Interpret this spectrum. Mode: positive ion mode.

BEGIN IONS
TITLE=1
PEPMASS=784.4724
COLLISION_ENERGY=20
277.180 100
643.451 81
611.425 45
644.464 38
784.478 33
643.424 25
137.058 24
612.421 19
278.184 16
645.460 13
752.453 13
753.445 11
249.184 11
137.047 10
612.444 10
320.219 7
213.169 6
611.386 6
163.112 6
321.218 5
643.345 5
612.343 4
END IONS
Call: Precursor loses CH4O to 752.453, C2H8NO4P to 643.451. No confident formula. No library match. Observed at 2.4 min.

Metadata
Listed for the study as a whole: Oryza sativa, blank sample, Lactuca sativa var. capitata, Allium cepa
Instrument: Waters Xevo G2 Q-Tof
Sample: organism: Lactuca sativa var. crispa; cultivar: Summer ruge; tissue: leaf, stem; growth med: soil (promix and vermiculite)
Title: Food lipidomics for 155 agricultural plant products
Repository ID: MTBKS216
